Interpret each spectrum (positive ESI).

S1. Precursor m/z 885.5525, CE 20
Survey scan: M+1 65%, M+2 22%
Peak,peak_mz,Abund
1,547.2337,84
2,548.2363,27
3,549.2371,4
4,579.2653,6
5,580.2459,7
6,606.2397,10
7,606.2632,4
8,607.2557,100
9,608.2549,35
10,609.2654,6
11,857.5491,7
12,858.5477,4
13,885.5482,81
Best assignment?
Likely formula C55H72N4O6 ([M+H]+, ion C55H73N4O6+). Likely class: Tetrapyrroles and derivatives. Retention 312 s.
Candidates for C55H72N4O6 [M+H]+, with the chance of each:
  C=CC1=C(C)C2=NC1=CC1=NC(=C(CC)C1=CO)C=c1[nH]c3c(c1C)C(=O)C(C(=O)OC)C=3C1=NC(=C2)C(C)C1CCC(=O)OCC=C(C)CCCC(C)CCCC(C)CCCC(C)C, p=30%
  C=CC1=C(C)C2=NC1=CC1=NC(=CC3=NC4=C(C5=NC(=C2)C(C)C5CCC(=O)OCC=C(C)CCCC(C)CCCC(C)CCCC(C)C)C(O)(C(=O)OC)C(=O)C4=C3C)C(CC)=C1C, p=7%
  C=CC1=C2C=C3N=C(C=c4[nH]c5c(c4C)C(=O)C(C(=O)OC)C=5C4=NC(=CC(=N2)C1=CO)C(C)C4CCC(=O)OCC=C(C)CCCC(C)CCCC(C)CCCC(C)C)C(CC)=C3C, p=4%
  other, p=59%

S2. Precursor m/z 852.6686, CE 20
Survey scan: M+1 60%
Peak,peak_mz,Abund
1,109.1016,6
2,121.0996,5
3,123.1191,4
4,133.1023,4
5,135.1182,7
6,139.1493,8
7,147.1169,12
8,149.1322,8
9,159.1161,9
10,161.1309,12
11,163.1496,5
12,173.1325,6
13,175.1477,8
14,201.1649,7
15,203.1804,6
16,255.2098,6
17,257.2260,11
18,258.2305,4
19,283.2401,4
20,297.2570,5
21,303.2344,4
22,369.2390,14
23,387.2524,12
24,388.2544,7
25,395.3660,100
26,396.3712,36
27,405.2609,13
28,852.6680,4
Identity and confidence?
Likely 18:3-Glc-Stigmasterol, CCC=CCC=CCC=CCCCCCCCC(=O)OCC1OC(OC2CCC3(C)C(=CCC4C3CCC3(C)C(C(C)C=CC(CC)C(C)C)CCC43)C2)C(O)C(O)C1O or a close isomer (C53H86O7, [M+NH4]+). Likely class: Steroids and steroid derivatives. Retention 321 s.
Candidates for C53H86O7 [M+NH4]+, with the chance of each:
  18:3-Glc-Stigmasterol, CCC=CCC=CCC=CCCCCCCCC(=O)OCC1OC(OC2CCC3(C)C(=CCC4C3CCC3(C)C(C(C)C=CC(CC)C(C)C)CCC43)C2)C(O)C(O)C1O, p=22%
  other, p=78%

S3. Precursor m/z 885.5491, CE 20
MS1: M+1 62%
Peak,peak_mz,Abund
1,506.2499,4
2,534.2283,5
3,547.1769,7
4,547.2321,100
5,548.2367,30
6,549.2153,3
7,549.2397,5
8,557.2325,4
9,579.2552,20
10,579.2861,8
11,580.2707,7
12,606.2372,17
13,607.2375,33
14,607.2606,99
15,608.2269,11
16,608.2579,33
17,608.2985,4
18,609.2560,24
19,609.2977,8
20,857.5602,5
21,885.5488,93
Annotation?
Likely formula C55H72N4O6 ([M+H]+, ion C55H73N4O6+). Likely class: Tetrapyrroles and derivatives. Retention 314 s.
Candidates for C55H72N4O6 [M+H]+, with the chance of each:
  C=CC1=C(C)C2=NC1=CC1=NC(=C(CC)C1=CO)C=c1[nH]c3c(c1C)C(=O)C(C(=O)OC)C=3C1=NC(=C2)C(C)C1CCC(=O)OCC=C(C)CCCC(C)CCCC(C)CCCC(C)C, p=30%
  C=CC1=C(C)C2=NC1=CC1=NC(=CC3=NC4=C(C5=NC(=C2)C(C)C5CCC(=O)OCC=C(C)CCCC(C)CCCC(C)CCCC(C)C)C(O)(C(=O)OC)C(=O)C4=C3C)C(CC)=C1C, p=7%
  C=CC1=C2C=C3N=C(C=c4[nH]c5c(c4C)C(=O)C(C(=O)OC)C=5C4=NC(=CC(=N2)C1=CO)C(C)C4CCC(=O)OCC=C(C)CCCC(C)CCCC(C)CCCC(C)C)C(CC)=C3C, p=4%
  other, p=59%

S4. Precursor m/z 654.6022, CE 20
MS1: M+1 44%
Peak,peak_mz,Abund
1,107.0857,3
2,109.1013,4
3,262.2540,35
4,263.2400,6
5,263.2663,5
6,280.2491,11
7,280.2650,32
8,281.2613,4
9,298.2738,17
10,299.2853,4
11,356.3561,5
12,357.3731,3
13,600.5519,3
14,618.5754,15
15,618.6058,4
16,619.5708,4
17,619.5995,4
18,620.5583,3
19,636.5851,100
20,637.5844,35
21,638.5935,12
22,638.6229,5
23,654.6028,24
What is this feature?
Composition C40H80NO5+; not identified further. A better scan would help confirm this. Retention 312 s.

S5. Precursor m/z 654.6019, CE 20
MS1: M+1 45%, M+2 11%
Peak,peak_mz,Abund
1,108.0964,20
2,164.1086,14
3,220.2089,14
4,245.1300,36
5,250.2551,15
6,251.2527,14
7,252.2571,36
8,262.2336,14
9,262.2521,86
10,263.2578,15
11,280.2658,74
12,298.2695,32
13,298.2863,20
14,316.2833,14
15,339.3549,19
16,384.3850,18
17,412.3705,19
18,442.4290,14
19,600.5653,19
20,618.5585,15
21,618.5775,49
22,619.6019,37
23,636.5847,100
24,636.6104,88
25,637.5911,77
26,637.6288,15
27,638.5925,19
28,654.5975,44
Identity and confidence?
Ion formula probably C40H80NO5+. Retention 315 s.

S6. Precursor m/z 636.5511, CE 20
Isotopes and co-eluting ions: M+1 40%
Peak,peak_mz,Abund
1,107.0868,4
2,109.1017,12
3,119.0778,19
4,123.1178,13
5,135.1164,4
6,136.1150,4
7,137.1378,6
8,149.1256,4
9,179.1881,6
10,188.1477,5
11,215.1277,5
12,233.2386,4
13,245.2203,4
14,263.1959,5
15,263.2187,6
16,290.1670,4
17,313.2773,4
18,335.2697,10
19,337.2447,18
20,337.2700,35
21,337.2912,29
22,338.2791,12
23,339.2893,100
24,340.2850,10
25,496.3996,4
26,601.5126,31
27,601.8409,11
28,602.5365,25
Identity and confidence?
Likely formula C39H70O5 ([M+NH4]+, ion C39H74NO5+). Likely class: Glycerolipids. Retention 313 s.

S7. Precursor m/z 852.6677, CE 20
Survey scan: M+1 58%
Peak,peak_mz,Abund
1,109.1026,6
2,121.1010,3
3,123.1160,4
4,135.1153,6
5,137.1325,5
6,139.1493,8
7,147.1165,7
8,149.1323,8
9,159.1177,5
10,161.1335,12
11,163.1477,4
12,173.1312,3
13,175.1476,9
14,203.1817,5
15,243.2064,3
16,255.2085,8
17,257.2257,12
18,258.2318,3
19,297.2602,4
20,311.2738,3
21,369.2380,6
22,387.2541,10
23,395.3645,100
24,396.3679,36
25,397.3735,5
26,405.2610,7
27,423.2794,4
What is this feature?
Likely 18:3-Glc-Stigmasterol, CCC=CCC=CCC=CCCCCCCCC(=O)OCC1OC(OC2CCC3(C)C(=CCC4C3CCC3(C)C(C(C)C=CC(CC)C(C)C)CCC43)C2)C(O)C(O)C1O or a close isomer (C53H86O7, [M+NH4]+). Likely class: Steroids and steroid derivatives. Retention 324 s.
Candidates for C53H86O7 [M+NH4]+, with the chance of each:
  18:3-Glc-Stigmasterol, CCC=CCC=CCC=CCCCCCCCC(=O)OCC1OC(OC2CCC3(C)C(=CCC4C3CCC3(C)C(C(C)C=CC(CC)C(C)C)CCC43)C2)C(O)C(O)C1O, p=11%
  other, p=89%

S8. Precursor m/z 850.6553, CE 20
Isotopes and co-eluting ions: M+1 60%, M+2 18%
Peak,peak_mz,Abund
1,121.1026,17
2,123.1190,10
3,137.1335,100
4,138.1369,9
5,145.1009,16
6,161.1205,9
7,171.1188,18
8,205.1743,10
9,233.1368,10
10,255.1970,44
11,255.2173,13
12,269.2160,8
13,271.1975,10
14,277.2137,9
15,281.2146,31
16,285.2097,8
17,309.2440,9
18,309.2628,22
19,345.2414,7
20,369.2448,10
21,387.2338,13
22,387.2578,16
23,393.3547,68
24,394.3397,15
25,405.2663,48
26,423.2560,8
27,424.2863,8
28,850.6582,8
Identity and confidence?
By mass alone: 137.1335 C10H17+. Retention 312 s.

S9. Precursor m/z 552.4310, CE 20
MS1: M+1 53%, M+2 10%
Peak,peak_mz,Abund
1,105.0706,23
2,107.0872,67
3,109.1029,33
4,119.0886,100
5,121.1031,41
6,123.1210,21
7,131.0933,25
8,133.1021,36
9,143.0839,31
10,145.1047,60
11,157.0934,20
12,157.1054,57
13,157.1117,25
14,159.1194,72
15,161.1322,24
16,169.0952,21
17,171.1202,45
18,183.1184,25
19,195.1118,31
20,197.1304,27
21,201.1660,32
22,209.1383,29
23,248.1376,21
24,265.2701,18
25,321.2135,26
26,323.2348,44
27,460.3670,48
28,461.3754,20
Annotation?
By mass alone: 109.1029 C8H13+, 107.0872 C8H11+. Retention 320 s.

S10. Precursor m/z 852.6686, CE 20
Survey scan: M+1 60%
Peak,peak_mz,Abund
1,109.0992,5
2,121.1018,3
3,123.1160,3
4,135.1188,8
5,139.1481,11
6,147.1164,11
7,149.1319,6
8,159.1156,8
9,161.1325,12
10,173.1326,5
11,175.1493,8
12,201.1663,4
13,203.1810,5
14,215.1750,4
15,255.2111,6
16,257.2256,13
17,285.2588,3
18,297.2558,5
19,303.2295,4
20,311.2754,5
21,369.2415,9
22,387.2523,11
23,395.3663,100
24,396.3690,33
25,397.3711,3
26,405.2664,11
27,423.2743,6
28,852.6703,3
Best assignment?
Likely 18:3-Glc-Stigmasterol, CCC=CCC=CCC=CCCCCCCCC(=O)OCC1OC(OC2CCC3(C)C(=CCC4C3CCC3(C)C(C(C)C=CC(CC)C(C)C)CCC43)C2)C(O)C(O)C1O or a close isomer (C53H86O7, [M+NH4]+). Likely class: Steroids and steroid derivatives. Retention 322 s.
Candidates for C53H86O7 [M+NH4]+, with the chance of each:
  18:3-Glc-Stigmasterol, CCC=CCC=CCC=CCCCCCCCC(=O)OCC1OC(OC2CCC3(C)C(=CCC4C3CCC3(C)C(C(C)C=CC(CC)C(C)C)CCC43)C2)C(O)C(O)C1O, p=11%
  other, p=89%

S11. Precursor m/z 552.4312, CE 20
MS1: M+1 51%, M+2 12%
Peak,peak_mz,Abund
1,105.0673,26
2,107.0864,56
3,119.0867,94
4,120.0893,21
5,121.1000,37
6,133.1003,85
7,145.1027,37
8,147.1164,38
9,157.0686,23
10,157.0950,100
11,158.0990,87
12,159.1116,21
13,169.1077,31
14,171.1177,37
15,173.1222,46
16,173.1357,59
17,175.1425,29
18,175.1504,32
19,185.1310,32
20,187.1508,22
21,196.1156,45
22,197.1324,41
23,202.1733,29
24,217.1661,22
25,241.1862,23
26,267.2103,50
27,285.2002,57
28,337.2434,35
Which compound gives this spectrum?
By mass alone: 107.0864 C8H11+. Retention 324 s.

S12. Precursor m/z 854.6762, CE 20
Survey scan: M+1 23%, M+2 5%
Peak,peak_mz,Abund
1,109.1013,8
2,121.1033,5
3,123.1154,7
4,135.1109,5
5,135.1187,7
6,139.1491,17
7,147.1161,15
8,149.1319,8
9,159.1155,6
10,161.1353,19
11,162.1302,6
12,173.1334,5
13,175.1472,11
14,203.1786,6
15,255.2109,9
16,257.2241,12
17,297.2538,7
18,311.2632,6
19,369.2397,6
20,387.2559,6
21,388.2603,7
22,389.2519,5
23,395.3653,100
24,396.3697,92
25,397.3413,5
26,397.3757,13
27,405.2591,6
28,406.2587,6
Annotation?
Likely formula C53H86O7 ([M+NH4]+, ion C53H90NO7+). Likely class: Steroids and steroid derivatives. The selected precursor is its M+2 isotope peak. Retention 324 s.

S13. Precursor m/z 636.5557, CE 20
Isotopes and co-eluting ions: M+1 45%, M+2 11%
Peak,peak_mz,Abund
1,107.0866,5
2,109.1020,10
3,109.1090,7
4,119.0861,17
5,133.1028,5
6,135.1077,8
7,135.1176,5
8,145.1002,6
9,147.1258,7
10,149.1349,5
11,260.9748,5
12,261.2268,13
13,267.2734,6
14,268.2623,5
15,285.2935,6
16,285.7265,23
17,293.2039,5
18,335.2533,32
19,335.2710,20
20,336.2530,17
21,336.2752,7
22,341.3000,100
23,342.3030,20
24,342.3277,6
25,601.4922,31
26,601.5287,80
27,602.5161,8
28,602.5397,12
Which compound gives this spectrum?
Composition C39H74NO5+; not identified further. Much of the strong signal is not assigned to this ion. Retention 320 s.

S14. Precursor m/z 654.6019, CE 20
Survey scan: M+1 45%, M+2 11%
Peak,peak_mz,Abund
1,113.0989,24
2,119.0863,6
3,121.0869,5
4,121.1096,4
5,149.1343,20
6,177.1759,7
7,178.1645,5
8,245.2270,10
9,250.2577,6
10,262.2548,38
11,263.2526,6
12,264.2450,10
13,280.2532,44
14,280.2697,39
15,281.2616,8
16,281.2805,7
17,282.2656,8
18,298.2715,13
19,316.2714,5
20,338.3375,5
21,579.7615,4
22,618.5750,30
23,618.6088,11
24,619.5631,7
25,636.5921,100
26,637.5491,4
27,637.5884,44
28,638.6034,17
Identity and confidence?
A weak lead: Cer 40:1;O4, C40H79NO5, [M+H]+. Retention 314 s.

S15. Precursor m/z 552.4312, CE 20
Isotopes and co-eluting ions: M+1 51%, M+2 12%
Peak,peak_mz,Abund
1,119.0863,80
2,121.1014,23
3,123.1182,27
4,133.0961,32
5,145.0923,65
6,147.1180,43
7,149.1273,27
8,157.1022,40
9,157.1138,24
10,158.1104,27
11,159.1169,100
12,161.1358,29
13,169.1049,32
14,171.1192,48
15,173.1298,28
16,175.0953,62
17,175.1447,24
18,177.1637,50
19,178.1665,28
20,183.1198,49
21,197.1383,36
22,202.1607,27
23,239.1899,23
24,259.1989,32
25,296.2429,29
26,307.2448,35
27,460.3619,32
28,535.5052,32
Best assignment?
By mass alone: 149.1273 C6H17N2O2+, 123.1182 C9H15+. Retention 325 s.

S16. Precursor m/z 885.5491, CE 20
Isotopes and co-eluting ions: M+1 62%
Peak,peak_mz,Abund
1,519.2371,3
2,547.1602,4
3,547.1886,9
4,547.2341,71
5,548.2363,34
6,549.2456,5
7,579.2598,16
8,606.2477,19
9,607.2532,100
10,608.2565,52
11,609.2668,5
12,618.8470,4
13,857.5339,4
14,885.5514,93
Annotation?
Likely formula C55H72N4O6 ([M+H]+, ion C55H73N4O6+). Likely class: Tetrapyrroles and derivatives. Retention 313 s.
Candidates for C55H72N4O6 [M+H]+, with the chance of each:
  C=CC1=C(C)C2=NC1=CC1=NC(=C(CC)C1=CO)C=c1[nH]c3c(c1C)C(=O)C(C(=O)OC)C=3C1=NC(=C2)C(C)C1CCC(=O)OCC=C(C)CCCC(C)CCCC(C)CCCC(C)C, p=30%
  C=CC1=C(C)C2=NC1=CC1=NC(=CC3=NC4=C(C5=NC(=C2)C(C)C5CCC(=O)OCC=C(C)CCCC(C)CCCC(C)CCCC(C)C)C(O)(C(=O)OC)C(=O)C4=C3C)C(CC)=C1C, p=7%
  C=CC1=C2C=C3N=C(C=c4[nH]c5c(c4C)C(=O)C(C(=O)OC)C=5C4=NC(=CC(=N2)C1=CO)C(C)C4CCC(=O)OCC=C(C)CCCC(C)CCCC(C)CCCC(C)C)C(CC)=C3C, p=4%
  other, p=59%

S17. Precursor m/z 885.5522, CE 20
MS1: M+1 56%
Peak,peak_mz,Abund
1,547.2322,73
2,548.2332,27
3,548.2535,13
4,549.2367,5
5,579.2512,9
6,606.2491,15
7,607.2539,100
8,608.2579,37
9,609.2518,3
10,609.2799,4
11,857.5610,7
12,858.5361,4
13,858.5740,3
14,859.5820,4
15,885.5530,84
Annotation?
Likely formula C55H72N4O6 ([M+H]+, ion C55H73N4O6+). Likely class: Tetrapyrroles and derivatives. Retention 310 s.
Candidates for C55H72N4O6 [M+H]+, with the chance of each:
  C=CC1=C(C)C2=NC1=CC1=NC(=C(CC)C1=CO)C=c1[nH]c3c(c1C)C(=O)C(C(=O)OC)C=3C1=NC(=C2)C(C)C1CCC(=O)OCC=C(C)CCCC(C)CCCC(C)CCCC(C)C, p=30%
  C=CC1=C(C)C2=NC1=CC1=NC(=CC3=NC4=C(C5=NC(=C2)C(C)C5CCC(=O)OCC=C(C)CCCC(C)CCCC(C)CCCC(C)C)C(O)(C(=O)OC)C(=O)C4=C3C)C(CC)=C1C, p=7%
  C=CC1=C2C=C3N=C(C=c4[nH]c5c(c4C)C(=O)C(C(=O)OC)C=5C4=NC(=CC(=N2)C1=CO)C(C)C4CCC(=O)OCC=C(C)CCCC(C)CCCC(C)CCCC(C)C)C(CC)=C3C, p=4%
  other, p=59%

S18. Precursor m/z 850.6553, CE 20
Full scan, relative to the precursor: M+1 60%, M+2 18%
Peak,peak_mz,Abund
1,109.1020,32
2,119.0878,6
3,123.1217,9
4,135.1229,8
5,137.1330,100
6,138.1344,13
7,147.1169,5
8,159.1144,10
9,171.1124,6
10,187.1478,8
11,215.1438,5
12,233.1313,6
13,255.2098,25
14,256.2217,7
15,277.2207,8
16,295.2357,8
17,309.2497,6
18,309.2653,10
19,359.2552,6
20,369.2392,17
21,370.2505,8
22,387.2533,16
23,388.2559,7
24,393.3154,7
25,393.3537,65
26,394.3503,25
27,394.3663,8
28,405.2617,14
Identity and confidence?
By mass alone: 137.1330 C10H17+, 109.1020 C8H13+. Retention 311 s.

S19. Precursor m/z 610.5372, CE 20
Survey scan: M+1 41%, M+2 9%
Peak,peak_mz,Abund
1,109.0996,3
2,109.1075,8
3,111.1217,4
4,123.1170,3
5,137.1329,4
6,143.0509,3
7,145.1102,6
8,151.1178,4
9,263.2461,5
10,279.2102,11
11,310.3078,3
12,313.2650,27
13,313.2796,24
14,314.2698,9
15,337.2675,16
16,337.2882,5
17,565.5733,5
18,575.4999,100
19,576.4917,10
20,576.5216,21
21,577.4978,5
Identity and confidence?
Ion formula probably C37H72NO5+. Likely class: Glycerolipids. Retention 311 s.

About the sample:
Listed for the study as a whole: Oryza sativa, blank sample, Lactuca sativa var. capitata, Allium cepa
Instrument: Waters Xevo G2 Q-Tof
Run details: organism: Momordica charantia var. pavel; tissue: leaf, stem; cultivar: Hakujugemu; growth med: soil (promix and vermiculite)
Title: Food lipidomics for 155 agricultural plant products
